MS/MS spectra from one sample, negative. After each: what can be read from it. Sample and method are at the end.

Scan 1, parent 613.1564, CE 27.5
59.0137: 6 C2H3O2-; 61.9883: 3; 261.0558: 5 C17H9O3-; 275.0342: 5; 277.0502: 3; 289.0506: 10; 290.0572: 11; 291.0662: 5 C18H11O4-; 304.0374: 14; 304.0740: 6; 305.0450: 8; 305.0796: 4; 319.0609: 29 C19H11O5-; 320.0667: 4; 364.0573: 5; 366.0728: 4; 379.0823: 100 C21H15O7-; 380.0835: 5
Assignment: Likely formula C29H28O12 ([M+HCOO]-, ion C30H29O14-). Class: Lignan glycosides.

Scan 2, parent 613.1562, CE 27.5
59.0139: 5 C2H3O2-; 85.0296: 2; 236.0475: 2; 263.0341: 2; 264.0418: 4; 291.0296: 7; 292.0377: 21; 306.0543: 5; 307.0611: 8 C18H11O5-; 320.0324: 34; 322.0847: 3; 335.0559: 49 C19H11O6-; 336.0603: 3; 365.0663: 6 C20H13O7-; 379.0451: 5; 394.0692: 24 C21H14O8-•; 409.0926: 100 C22H17O8-; 410.0950: 6
Assignment: Likely formula C30H30O14 ([M-H]-, ion C30H29O14-).

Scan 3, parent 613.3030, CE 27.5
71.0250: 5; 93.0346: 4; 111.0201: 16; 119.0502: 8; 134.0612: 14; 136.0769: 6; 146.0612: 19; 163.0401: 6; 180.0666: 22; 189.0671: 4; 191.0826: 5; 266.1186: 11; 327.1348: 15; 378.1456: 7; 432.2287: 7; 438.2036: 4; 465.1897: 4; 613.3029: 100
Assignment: Low-mass fragments fit 136.0769 C8H10NO-, 111.0201 C4H3N2O2-, 93.0346 C6H5O-, 71.0250 C2H3N2O-. Often a marker: 93.0346 (phenolate); isomers are possible. Formula candidates: C35H41N4O6- (100% of fragment height). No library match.

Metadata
Species named by the depositors: Rostellularia procumbens
MS platform: Q Exactive
Dataset: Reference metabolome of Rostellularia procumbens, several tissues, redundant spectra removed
